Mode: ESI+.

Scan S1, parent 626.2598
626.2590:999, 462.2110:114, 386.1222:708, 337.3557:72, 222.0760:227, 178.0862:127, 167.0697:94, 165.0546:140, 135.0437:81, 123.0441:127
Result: By mass alone: 123.0441 C7H7O2+. Formula candidates: C33H40NO11+ (74% of fragment height). RT 5.7 min.

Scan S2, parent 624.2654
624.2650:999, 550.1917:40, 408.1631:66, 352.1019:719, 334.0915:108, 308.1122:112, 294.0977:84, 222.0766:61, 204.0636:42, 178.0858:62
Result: Best ion formula, uncertain: C32H42N5O4S2+. (p = 0.65). RT 5.7 min.
Annotated peaks: 178.0858 C10H12NO2+ | 334.0915 C17H20NO2S2+ | 408.1631 C24H26NO3S+ | 550.1917 C28H32N5O3S2+ (loss of C4H10O) | 624.2650 C32H42N5O4S2+ (precursor)

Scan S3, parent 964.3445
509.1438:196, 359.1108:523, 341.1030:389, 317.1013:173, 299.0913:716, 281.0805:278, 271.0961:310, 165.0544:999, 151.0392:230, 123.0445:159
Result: Ion C44H60NaO22+, likely [M+Na]+ of C44H60O22; structure open. The selected precursor is its M+1 isotope peak. (p = 0.84). RT 5.7 min.

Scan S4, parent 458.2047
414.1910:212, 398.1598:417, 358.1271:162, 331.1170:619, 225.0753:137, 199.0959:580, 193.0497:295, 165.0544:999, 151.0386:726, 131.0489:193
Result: Unknown. RT 5.7 min.

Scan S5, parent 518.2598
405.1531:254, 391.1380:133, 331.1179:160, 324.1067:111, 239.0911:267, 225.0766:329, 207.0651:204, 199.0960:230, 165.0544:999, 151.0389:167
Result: Ion C24H40NO11+, likely [M+NH4]+ of C24H36O11; structure open. This scan alone may not settle the call. (p = 0.83). RT 5.8 min.
Annotated peaks: 151.0389 C8H7O3+ | 165.0544 C9H9O3+ | 199.0960 C10H15O4+ | 207.0651 C11H11O4+ | 239.0911 C12H15O5+ | 405.1531 C21H25O8+

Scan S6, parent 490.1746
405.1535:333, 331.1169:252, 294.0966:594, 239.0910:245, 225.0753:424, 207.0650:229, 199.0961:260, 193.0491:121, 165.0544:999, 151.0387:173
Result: Formula candidates: C21H34NO8P2+ (93% of fragment height). Assuming C21H34NO8P2+: main product ions: 239.0910 C12H15O5+, 225.0753 C11H13O5+, 207.0650 C11H11O4+, 199.0961 C10H15O4+, 193.0491 C10H9O4+, 165.0544 C9H9O3+, 151.0387 C8H7O3+. RT 5.8 min.

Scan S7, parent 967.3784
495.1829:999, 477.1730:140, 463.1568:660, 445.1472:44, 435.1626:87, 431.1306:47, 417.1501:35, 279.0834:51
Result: Composition C44H64NaO22+; not identified further. This scan alone may not settle the call. (p = 0.91). RT 5.8 min.
Annotated peaks: 279.0834 C12H16NaO6+ | 431.1306 C20H24NaO9+ | 463.1568 C21H28NaO10+ | 495.1829 C22H32NaO11+

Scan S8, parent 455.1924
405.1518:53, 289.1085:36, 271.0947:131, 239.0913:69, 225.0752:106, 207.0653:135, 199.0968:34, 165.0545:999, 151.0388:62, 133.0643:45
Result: Formula candidates: C23H27N4O6+ (82% of fragment height). Top candidate: [M+H]+ of C23H26N4O6. Assuming C23H27N4O6+: assigned ions: 239.0913 C12H15O5+, 225.0752 C11H13O5+, 165.0545 C9H9O3+, 151.0388 C8H7O3+, 133.0643 C9H9O+. RT 5.8 min.

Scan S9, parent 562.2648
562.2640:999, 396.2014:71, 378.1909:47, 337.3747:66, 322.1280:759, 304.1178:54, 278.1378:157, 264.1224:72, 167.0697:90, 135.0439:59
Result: Formula candidates: C29H40NO10+ (77% of fragment height). Assuming C29H40NO10+: fragment formulas: 396.2014 C20H30NO7+, 378.1909 C20H28NO6+, 322.1280 C16H20NO6+, 304.1178 C16H18NO5+, 278.1378 C15H20NO4+, 264.1224 C14H18NO4+, 167.0697 C9H11O3+, 135.0439 C8H7O2+. RT 5.8 min.

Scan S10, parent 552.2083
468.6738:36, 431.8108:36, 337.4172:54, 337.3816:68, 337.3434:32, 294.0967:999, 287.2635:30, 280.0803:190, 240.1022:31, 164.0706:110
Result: Best ion formula, uncertain: C26H34NO12+. This scan alone may not settle the call. (p = 0.53). RT 5.9 min.
Annotated peaks: 164.0706 C9H10NO2+ | 280.0803 C13H14NO6+ | 294.0967 C14H16NO6+

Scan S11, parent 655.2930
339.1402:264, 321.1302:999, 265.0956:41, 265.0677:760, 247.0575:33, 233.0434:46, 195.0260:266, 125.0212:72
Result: Best ion formula, uncertain: C30H48NaO14+. This scan alone may not settle the call. (p = 0.77). RT 6.0 min.
Annotated peaks: 125.0212 C4H6NaO3+ | 195.0260 C7H8NaO5+ | 233.0434 C12H9O5+ | 265.0677 C11H14NaO6+ | 321.1302 C15H22NaO6+ | 339.1402 C15H24NaO7+

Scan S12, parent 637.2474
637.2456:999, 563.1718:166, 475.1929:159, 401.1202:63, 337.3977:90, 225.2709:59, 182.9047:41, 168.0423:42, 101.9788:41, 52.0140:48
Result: Ion C29H42NaO14+, likely [M+Na]+ of C29H42O14; structure open. This scan alone may not settle the call. (p = 0.90). RT 6.1 min.
Annotated peaks: 168.0423 C8H8O4+• | 401.1202 C19H22NaO8+ | 475.1929 C23H32NaO9+ | 563.1718 C25H32NaO13+ (loss of C4H10O) | 637.2456 C29H42NaO14+ (precursor)

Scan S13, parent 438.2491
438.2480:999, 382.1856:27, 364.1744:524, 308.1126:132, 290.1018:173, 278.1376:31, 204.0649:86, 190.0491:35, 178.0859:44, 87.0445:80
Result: By mass alone: 87.0445 C4H7O2+. Formula candidates: C23H36NO7+ (70% of fragment height). RT 6.1 min.

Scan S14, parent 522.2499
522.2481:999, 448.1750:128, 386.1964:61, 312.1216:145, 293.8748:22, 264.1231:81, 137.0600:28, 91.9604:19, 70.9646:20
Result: By mass alone: 137.0600 C8H9O2+. Formula candidates: C30H36NO7+ (77% of fragment height). RT 6.2 min.

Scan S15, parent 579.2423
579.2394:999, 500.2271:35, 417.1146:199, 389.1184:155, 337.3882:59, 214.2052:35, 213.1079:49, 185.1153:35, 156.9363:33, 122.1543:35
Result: Best ion formula, uncertain: C27H40NaO12+. This scan alone may not settle the call. RT 6.2 min.

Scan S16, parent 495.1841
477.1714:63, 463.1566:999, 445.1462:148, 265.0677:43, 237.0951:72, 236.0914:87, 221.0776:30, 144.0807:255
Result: Ion C22H32NaO11+, likely [M+Na]+ of C22H32O11; structure open. This scan alone may not settle the call. (p = 0.77). RT 6.4 min.
Annotated peaks: 265.0677 C11H14NaO6+ | 463.1566 C21H28NaO10+ (loss of CH4O) | 477.1714 C22H30NaO10+ (loss of H2O)

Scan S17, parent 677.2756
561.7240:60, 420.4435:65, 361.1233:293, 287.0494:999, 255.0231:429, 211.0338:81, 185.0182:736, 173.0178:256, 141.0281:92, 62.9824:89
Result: Composition C32H46NaO14+; not identified further. This scan alone may not settle the call. Much of the strong signal is not assigned to this ion. RT 6.4 min.

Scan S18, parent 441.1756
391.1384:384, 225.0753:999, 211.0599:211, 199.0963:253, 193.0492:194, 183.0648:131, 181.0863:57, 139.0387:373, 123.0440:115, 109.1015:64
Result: Ion C21H29O10+, likely [M+H]+ of C21H28O10; structure open. (p = 0.88). RT 6.7 min.
Annotated peaks: 109.1015 C8H13+ | 123.0440 C7H7O2+ | 139.0387 C7H7O3+ | 181.0863 C10H13O3+ | 183.0648 C9H11O4+ | 193.0492 C10H9O4+ | 199.0963 C10H15O4+ | 211.0599 C10H11O5+ | 225.0753 C11H13O5+ | 391.1384 C20H23O8+ (loss of CH6O2)

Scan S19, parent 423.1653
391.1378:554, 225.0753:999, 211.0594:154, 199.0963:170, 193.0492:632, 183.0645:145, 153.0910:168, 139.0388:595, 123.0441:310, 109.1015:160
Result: Best ion formula, uncertain: C21H27O9+. This scan alone may not settle the call. (p = 0.89). RT 6.7 min.
Annotated peaks: 109.1015 C8H13+ | 123.0441 C7H7O2+ | 139.0388 C7H7O3+ | 153.0910 C9H13O2+ | 183.0645 C9H11O4+ | 193.0492 C10H9O4+ | 199.0963 C10H15O4+ | 211.0594 C10H11O5+ | 225.0753 C11H13O5+ | 391.1378 C20H23O8+ (loss of CH4O)

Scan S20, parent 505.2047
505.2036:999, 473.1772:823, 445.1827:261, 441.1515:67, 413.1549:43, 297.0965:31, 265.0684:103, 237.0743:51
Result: Ion C24H34NaO10+, likely [M+Na]+ of C24H34O10; structure open. (p = 0.81). RT 6.7 min.
Annotated peaks: 265.0684 C11H14NaO6+ | 413.1549 C21H26NaO7+ (loss of C3H8O3) | 445.1827 C22H30NaO8+ (loss of C2H4O2) | 473.1772 C23H30NaO9+ (loss of CH4O) | 505.2036 C24H34NaO10+ (precursor)

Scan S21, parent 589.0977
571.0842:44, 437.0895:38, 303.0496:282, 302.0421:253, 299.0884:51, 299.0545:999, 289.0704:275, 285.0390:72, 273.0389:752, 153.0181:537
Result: Ion C30H21O13+, likely [M+H]+ of C30H20O13; structure open. (p = 0.88). RT 6.8 min.
Annotated peaks: 153.0181 C7H5O4+ | 273.0389 C14H9O6+ | 285.0390 C15H9O6+ | 289.0704 C15H13O6+ | 299.0545 C16H11O6+ | 302.0421 C15H10O7+• | 303.0496 C15H11O7+ | 571.0842 C30H19O12+ (loss of H2O)

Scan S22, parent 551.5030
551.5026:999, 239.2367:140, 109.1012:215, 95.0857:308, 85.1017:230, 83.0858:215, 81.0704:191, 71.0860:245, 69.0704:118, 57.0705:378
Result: Best ion formula, uncertain: C35H67O4+. RT 7.4 min.
Annotated peaks: 57.0705 C4H9+ | 69.0704 C5H9+ | 71.0860 C5H11+ | 81.0704 C6H9+ | 83.0858 C6H11+ | 85.1017 C6H13+ | 95.0857 C7H11+ | 109.1012 C8H13+ | 239.2367 C16H31O+ | 551.5026 C35H67O4+ (precursor)

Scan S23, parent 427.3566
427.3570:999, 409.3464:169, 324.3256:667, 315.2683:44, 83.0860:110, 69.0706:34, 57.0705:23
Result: Ion C29H47O2+, likely [M+H]+ of C29H46O2; structure open. RT 7.5 min.

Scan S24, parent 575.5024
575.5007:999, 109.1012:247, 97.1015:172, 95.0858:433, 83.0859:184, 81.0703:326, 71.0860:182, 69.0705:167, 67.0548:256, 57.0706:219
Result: Ion C37H67O4+, likely [M+H-H2O]+ of C37H68O5; structure open. Class: Glycerolipids. (p = 0.87). RT 7.5 min.
Annotated peaks: 57.0706 C4H9+ | 67.0548 C5H7+ | 69.0705 C5H9+ | 71.0860 C5H11+ | 81.0703 C6H9+ | 83.0859 C6H11+ | 95.0858 C7H11+ | 97.1015 C7H13+ | 109.1012 C8H13+ | 575.5007 C37H67O4+ (precursor)

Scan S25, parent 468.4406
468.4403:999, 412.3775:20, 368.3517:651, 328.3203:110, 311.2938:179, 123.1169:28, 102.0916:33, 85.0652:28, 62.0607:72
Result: [M+H]+ of C29H57NO3; probably CCCCCCCCCCCCCCCCCC(=O)OCCN1C(C)(C)CC(O)CC1(C)C or a near isomer. Class: Fatty Acyls. (p = 0.71). RT 7.6 min.
Annotated peaks: 62.0607 C2H8NO+ | 85.0652 C5H9O+ | 102.0916 C5H12NO+ | 123.1169 C9H15+ | 311.2938 C20H39O2+ | 328.3203 C20H42NO2+ | 368.3517 C23H46NO2+ | 468.4403 C29H58NO3+ (precursor)
Possible structures for C29H57NO3 [M+H]+ (probability): CCCCCCCCCCCCCCCCCC(=O)OCCN1C(C)(C)CC(O)CC1(C)C (0.71) | none of these (0.29)

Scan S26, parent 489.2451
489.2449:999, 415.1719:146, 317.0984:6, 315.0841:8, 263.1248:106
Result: Ion C25H38NaO8+, likely [M+Na]+ of C25H38O8; structure open. (p = 0.75). RT 7.7 min.
Annotated peaks: 263.1248 C13H20NaO4+ | 315.0841 C15H16NaO6+ | 317.0984 C15H18NaO6+ | 415.1719 C21H28NaO7+ (loss of C4H10O) | 489.2449 C25H38NaO8+ (precursor)

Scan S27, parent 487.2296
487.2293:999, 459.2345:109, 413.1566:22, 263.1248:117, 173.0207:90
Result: Best ion formula, uncertain: C25H36NaO8+. (p = 0.88). RT 7.7 min.
Annotated peaks: 173.0207 C8H6NaO3+ | 263.1248 C13H20NaO4+ | 413.1566 C21H26NaO7+ (loss of C4H10O) | 459.2345 C24H36NaO7+ (loss of CO) | 487.2293 C25H36NaO8+ (precursor)

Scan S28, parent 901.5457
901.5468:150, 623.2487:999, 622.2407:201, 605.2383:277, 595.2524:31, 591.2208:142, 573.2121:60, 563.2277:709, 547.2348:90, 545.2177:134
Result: [M+H]+ of C55H72N4O7; a weak lead is C=CC1=C(C)C2=NC1=CC1=NC(=C(CC)C1=CO)C=c1[nH]c3c(c1C)C(=O)C(O)(C(=O)OC)C=3C1=NC(=C2)C(C)C1CCC(=O)OCC=C(C)CCCC(C)CCCC(C)CCCC(C)C or something close to it. (p = 0.50). RT 7.7 min.
Annotated peaks: 545.2177 C33H29N4O4+ | 563.2277 C33H31N4O5+ | 573.2121 C34H29N4O5+ | 591.2208 C34H31N4O6+ | 605.2383 C35H33N4O6+ | 622.2407 C35H34N4O7+• | 623.2487 C35H35N4O7+ | 901.5468 C55H73N4O7+ (precursor)
Possible structures for C55H72N4O7 [M+H]+ (probability): C=CC1=C(C)C2=NC1=CC1=NC(=C(CC)C1=CO)C=c1[nH]c3c(c1C)C(=O)C(O)(C(=O)OC)C=3C1=NC(=C2)C(C)C1CCC(=O)OCC=C(C)CCCC(C)CCCC(C)CCCC(C)C (0.50) | none of these (0.50)

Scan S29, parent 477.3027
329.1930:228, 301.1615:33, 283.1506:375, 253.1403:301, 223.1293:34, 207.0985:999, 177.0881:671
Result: No annotation. RT 7.8 min.

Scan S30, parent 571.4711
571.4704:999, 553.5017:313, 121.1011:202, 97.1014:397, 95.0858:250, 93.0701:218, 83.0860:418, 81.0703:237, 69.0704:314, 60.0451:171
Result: Best ion formula, uncertain: C37H63O4+. RT 7.8 min.
Annotated peaks: 69.0704 C5H9+ | 81.0703 C6H9+ | 83.0860 C6H11+ | 93.0701 C7H9+ | 95.0858 C7H11+ | 97.1014 C7H13+ | 121.1011 C9H13+ | 571.4704 C37H63O4+ (precursor)

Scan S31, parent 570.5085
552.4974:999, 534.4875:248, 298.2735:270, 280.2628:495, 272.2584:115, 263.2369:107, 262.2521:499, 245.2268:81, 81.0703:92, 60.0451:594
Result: Ion C34H68NO5+, likely [M+H]+ of C34H67NO5; structure open. (p = 1.00). RT 7.8 min.
Annotated peaks: 60.0451 C2H6NO+ | 81.0703 C6H9+ | 245.2268 C18H29+ | 262.2521 C18H32N+ | 263.2369 C18H31O+ | 272.2584 C16H34NO2+ | 280.2628 C18H34NO+ | 298.2735 C18H36NO2+ | 534.4875 C34H64NO3+ (loss of 2 H2O) | 552.4974 C34H66NO4+ (loss of H2O)

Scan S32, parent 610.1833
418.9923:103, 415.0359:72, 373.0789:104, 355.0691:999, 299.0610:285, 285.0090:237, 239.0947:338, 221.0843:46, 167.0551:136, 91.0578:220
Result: Likely siloxane background ion. (p = 0.95). RT 7.9 min.

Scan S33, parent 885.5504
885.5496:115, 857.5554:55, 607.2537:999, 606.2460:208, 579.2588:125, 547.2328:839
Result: [M+H]+ of C55H72N4O6; a weak lead is Pheophytin-b, C=Cc1c(C)c2cc3nc(c4c5[nH]c(cc6nc(cc1[nH]2)C(C=O)=C6CC)c(C)c5C(=O)C4C(=O)OC)C(CCC(=O)OCC=C(C)CCCC(C)CCCC(C)CCCC(C)C)C3C or something close to it. Class: Tetrapyrroles and derivatives. (p = 0.67). RT 7.9 min.
Annotated peaks: 547.2328 C33H31N4O4+ | 579.2588 C34H35N4O5+ | 606.2460 C35H34N4O6+• | 607.2537 C35H35N4O6+ | 857.5554 C54H73N4O5+ (loss of CO) | 885.5496 C55H73N4O6+ (precursor)
Possible structures for C55H72N4O6 [M+H]+ (probability): Pheophytin-b, C=Cc1c(C)c2cc3nc(c4c5[nH]c(cc6nc(cc1[nH]2)C(C=O)=C6CC)c(C)c5C(=O)C4C(=O)OC)C(CCC(=O)OCC=C(C)CCCC(C)CCCC(C)CCCC(C)C)C3C (0.67) | none of these (0.33)

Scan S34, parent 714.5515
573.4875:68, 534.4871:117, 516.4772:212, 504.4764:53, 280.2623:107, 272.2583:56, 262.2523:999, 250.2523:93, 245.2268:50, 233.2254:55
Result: Tentatively the lipid HexCer 34:2;O3 (C40H75NO9, [M+H]+). (p = 0.63). RT 8.1 min.
Annotated peaks: 233.2254 C17H29+ | 245.2268 C18H29+ | 250.2523 C17H32N+ | 262.2523 C18H32N+ | 272.2583 C16H34NO2+ | 280.2623 C18H34NO+ | 504.4764 C33H62NO2+ | 516.4772 C34H62NO2+ | 534.4871 C34H64NO3+ | 573.4875 C37H65O4+

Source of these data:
Source: Olea europaea
Mass spectrometer: Orbitrap Fusion
Study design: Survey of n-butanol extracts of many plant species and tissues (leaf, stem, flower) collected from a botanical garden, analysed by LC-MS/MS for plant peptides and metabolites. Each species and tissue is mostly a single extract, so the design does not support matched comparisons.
Material: stem
Setting: botanical garden, adult live plants
Dataset: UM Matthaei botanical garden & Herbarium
